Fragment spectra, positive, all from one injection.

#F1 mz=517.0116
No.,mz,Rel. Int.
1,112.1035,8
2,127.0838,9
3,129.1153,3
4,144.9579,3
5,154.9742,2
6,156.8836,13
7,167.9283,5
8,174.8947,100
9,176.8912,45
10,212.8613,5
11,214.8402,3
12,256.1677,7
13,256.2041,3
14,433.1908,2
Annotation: Likely inorganic or metal-containing ion. Estimated probability 0.65. Elutes at 2.4 min.

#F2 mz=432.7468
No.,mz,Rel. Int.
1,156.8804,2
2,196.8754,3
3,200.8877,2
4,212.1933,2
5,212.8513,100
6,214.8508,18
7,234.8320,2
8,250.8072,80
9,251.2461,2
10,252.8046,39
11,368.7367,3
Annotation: Likely inorganic or metal-containing ion. Estimated probability 0.80. Elutes at 2.0 min.

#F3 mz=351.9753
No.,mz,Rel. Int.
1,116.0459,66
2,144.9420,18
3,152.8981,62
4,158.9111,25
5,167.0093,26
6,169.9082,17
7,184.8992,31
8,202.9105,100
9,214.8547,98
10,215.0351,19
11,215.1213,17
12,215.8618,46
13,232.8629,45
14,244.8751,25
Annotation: Likely inorganic or metal-containing ion. Estimated probability 0.65. Elutes at 11.4 min.

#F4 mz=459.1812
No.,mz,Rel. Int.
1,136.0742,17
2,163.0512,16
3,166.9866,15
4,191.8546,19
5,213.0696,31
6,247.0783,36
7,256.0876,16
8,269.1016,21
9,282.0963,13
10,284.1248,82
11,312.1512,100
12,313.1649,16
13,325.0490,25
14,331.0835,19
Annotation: Ion formula probably C21H27N6O4S+. A better scan would help confirm this. Estimated probability 0.71. Elutes at 14.7 min.
Peaks:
- m/z 136.0742 C6H8N4+•
- m/z 163.0512 C8H7N2O2+
- m/z 247.0783 C14H15O2S+
- m/z 312.1512 C15H24N2O3S+•

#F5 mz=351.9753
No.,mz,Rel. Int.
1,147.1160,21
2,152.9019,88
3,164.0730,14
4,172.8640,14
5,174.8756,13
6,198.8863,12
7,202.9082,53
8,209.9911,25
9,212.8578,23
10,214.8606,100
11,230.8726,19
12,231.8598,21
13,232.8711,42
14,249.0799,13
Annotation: Likely inorganic or metal-containing ion. Estimated probability 0.65. Elutes at 7.2 min.

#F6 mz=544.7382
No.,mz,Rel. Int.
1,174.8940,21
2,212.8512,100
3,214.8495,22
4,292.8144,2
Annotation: Likely inorganic or metal-containing ion. Estimated probability 0.80. Elutes at 2.3 min.

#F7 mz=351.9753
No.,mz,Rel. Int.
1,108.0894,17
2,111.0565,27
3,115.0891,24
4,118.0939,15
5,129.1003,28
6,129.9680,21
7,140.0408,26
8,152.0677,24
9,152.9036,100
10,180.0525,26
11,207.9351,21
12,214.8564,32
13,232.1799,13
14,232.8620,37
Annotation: Likely inorganic or metal-containing ion. A better scan would help confirm this. Estimated probability 0.77. Elutes at 1.5 min.

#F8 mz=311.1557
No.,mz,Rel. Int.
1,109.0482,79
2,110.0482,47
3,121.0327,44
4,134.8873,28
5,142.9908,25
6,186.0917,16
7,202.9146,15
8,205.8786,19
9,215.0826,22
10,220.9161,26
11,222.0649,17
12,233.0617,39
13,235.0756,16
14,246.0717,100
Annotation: Ion formula probably C19H20FN2O+. Much of the strong signal is not assigned to this ion. Elutes at 16.2 min.

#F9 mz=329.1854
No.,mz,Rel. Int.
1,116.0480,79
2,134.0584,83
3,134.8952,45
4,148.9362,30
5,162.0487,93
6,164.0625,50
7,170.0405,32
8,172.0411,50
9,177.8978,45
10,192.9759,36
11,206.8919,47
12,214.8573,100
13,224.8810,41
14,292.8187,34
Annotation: Composition C19H25N2O3+; not identified further. A better scan would help confirm this. Much of the strong signal is not assigned to this ion. Elutes at 9.1 min.

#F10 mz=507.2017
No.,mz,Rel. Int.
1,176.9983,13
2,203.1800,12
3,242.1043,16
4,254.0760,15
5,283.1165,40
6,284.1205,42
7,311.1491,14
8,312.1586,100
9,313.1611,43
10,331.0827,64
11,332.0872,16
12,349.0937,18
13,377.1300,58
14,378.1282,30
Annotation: Ion C22H31N6O6S+, likely [M+H]+ of C22H30N6O6S; structure open. Estimated probability 0.74. Elutes at 19.0 min.
Chance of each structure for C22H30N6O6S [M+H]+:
- CCCc1nc(C)c2c(=O)[nH]c(-c3cc(S(=O)(=O)NCCNC(=O)C(C)O)ccc3OCC)nn12 (in silico): 0.20
- other: 0.80
Peaks:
- m/z 203.1800 C15H23+
- m/z 283.1165 C12H17N3O5+•
- m/z 331.0827 C10H15N6O5S+
- m/z 378.1282 C15H18N6O6+•

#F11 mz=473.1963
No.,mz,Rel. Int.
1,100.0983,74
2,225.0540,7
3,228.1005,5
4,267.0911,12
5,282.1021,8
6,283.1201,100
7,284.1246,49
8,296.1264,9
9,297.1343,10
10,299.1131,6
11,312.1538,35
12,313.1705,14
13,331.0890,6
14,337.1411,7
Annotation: Ion formula probably C22H29N6O4S+. Estimated probability 0.57. Elutes at 17.8 min.
Chance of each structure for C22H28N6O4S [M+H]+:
- CCCc1nc(C)c2c(=O)[nH]c(-c3cc(S(=O)(=O)N4C=CN(C)CC4)ccc3OCC)nn12 (in silico): 0.12
- other: 0.88
Peaks:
- m/z 225.0540 C14H9O3+
- m/z 283.1201 C17H17NO3+•
- m/z 299.1131 C15H15N4O3+
- m/z 331.0890 C20H15N2OS+
- m/z 337.1411 C17H17N6O2+

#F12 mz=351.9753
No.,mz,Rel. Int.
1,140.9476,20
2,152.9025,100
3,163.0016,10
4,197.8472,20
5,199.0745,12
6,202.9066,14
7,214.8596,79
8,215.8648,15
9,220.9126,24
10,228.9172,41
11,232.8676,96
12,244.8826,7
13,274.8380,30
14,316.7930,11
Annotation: Likely inorganic or metal-containing ion. Estimated probability 0.80. Elutes at 6.4 min.

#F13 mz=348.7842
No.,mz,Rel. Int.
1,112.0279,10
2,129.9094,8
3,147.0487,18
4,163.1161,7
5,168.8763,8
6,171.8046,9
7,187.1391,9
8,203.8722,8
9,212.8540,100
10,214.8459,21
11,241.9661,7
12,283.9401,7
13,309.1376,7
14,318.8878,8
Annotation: Likely inorganic or metal-containing ion. Estimated probability 0.65. Elutes at 1.9 min.

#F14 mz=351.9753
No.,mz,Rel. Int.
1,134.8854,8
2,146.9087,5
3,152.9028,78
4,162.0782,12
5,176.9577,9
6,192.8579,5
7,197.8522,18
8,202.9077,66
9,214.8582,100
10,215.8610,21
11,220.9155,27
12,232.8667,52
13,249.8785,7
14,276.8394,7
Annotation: Likely inorganic or metal-containing ion. Estimated probability 0.80. Elutes at 8.0 min.

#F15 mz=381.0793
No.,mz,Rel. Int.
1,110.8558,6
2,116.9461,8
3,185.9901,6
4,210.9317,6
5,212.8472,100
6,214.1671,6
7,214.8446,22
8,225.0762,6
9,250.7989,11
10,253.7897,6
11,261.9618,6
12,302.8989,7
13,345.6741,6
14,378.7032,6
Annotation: Likely inorganic or metal-containing ion. Estimated probability 0.80. Elutes at 2.0 min.

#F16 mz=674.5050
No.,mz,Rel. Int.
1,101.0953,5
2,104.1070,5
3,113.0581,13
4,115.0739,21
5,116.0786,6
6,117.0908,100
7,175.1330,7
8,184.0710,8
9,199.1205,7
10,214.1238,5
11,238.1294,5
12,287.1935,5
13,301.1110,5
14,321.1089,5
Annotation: Tentatively PPG (11), CC(O)COC(C)COC(C)COC(C)COC(C)COC(C)COC(C)COC(C)COC(C)COC(C)COC(C)CO (C33H68O12, [M+NH4]+). Likely class: Organooxygen compounds. A better scan would help confirm this. Estimated probability 0.60. Elutes at 34.6 min.
Chance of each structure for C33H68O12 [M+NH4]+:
- PPG (11), CC(O)COC(C)COC(C)COC(C)COC(C)COC(C)COC(C)COC(C)COC(C)COC(C)COC(C)CO: 0.60
- other: 0.40
Peaks:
- m/z 101.0953 C6H13O+
- m/z 117.0908 C6H13O2+
- m/z 175.1330 C9H19O3+
- m/z 238.1294 C9H20NO6+

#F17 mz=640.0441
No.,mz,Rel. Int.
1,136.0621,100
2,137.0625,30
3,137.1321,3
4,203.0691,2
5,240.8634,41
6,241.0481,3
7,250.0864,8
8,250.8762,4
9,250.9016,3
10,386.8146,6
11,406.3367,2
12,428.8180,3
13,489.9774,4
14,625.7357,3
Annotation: Ion formula probably C15H25N5O17P3+. Likely class: Purine nucleotides. Estimated probability 0.78. Elutes at 7.9 min.
Peaks:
- m/z 136.0621 C5H6N5+

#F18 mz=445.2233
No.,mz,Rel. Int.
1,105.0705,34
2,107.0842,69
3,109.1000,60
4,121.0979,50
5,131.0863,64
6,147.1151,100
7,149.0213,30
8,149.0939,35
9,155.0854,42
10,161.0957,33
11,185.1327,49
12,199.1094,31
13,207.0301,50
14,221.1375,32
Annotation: Ion formula probably C25H33O7+. A better scan would help confirm this. Much of the strong signal is not assigned to this ion. Elutes at 34.8 min.

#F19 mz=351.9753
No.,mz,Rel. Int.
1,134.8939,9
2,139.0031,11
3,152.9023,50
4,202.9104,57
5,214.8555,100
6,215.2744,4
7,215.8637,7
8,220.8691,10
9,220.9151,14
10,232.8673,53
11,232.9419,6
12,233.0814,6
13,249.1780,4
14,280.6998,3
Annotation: Likely inorganic or metal-containing ion. Estimated probability 0.80. Elutes at 10.0 min.

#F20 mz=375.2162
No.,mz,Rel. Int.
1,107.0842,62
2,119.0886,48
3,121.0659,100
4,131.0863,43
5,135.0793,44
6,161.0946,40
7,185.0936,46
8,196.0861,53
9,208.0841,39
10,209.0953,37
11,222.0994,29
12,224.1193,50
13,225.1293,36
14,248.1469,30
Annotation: Composition C22H31O5+; not identified further. Much of the strong signal is not assigned to this ion. Elutes at 20.6 min.

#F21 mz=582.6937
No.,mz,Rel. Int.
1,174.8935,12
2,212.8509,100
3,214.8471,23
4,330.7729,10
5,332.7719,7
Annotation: Likely inorganic or metal-containing ion. Estimated probability 0.80. Elutes at 2.3 min.

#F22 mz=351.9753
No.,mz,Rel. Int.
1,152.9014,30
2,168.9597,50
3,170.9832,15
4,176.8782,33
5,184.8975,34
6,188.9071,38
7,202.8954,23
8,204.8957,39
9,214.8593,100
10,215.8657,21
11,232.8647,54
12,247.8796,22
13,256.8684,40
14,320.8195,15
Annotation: Likely inorganic or metal-containing ion. Estimated probability 0.65. Elutes at 0.7 min.

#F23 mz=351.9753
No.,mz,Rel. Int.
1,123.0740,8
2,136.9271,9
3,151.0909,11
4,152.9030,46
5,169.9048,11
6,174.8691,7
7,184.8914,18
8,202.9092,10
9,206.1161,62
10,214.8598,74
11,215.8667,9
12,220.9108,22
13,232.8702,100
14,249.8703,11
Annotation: Likely inorganic or metal-containing ion. Estimated probability 0.80. Elutes at 5.0 min.

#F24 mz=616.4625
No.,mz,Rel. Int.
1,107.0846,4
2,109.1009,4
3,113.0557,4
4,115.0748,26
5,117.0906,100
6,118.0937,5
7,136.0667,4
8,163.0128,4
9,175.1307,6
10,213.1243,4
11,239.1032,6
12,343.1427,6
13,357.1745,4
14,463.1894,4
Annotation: Ion formula probably C30H66NO11+. Estimated probability 0.54. Elutes at 34.3 min.
Chance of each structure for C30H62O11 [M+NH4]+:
- PPG (10), CC(O)COC(C)COC(C)COC(C)COC(C)COC(C)COC(C)COC(C)COC(C)COC(C)CO: 0.21
- other: 0.79
Peaks:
- m/z 107.0846 C8H11+
- m/z 109.1009 C8H13+
- m/z 115.0748 C6H11O2+
- m/z 117.0906 C6H13O2+

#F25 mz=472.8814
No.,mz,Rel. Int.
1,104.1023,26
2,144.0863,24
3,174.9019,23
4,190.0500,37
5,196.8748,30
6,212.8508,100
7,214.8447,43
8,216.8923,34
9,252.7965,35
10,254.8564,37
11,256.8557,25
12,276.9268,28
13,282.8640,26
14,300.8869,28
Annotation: Likely inorganic or metal-containing ion. Estimated probability 0.65. Elutes at 2.5 min.

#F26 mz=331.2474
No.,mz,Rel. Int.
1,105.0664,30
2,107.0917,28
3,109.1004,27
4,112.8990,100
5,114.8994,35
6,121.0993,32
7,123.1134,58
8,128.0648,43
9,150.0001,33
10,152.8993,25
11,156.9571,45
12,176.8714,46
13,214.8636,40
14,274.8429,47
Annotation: Ion formula probably C18H35O5+. A better scan would help confirm this. Much of the strong signal is not assigned to this ion. Elutes at 23.0 min.

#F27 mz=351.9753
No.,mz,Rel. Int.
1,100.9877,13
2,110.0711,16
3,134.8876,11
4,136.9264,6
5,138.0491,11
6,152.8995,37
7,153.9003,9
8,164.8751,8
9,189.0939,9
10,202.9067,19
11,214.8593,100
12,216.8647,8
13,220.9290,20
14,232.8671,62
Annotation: Likely inorganic or metal-containing ion. Estimated probability 0.80. Elutes at 4.0 min.

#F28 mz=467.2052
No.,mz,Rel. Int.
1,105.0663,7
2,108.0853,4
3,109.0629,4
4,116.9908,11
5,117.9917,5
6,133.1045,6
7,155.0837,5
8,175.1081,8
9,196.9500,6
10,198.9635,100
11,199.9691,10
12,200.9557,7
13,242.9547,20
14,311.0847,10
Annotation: Ion formula probably C25H32NaO7+. This ion alone may not settle the call. Much of the strong signal is not assigned to this ion. Elutes at 34.8 min.

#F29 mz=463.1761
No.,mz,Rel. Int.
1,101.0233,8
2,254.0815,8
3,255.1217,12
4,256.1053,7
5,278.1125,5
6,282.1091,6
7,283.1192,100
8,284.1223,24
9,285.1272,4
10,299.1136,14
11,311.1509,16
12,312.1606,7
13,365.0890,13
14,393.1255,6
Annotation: Ion formula probably C20H27N6O5S+. A better scan would help confirm this. Estimated probability 0.67. Elutes at 21.1 min.
Chance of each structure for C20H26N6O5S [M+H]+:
- CCCc1nc(C)c2c(=O)[nH]c(-c3cc(S(=O)(=O)NCCNC=O)ccc3OCC)nn12 (in silico): 0.13
- other: 0.87
Peaks:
- m/z 101.0233 C4H5O3+
- m/z 282.1091 C12H16N3O5+

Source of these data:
Species: Homo sapiens
MS platform: 6530 QTOF
Run details: time: 1 h
Study: sildenafil human invitro metabolites as time
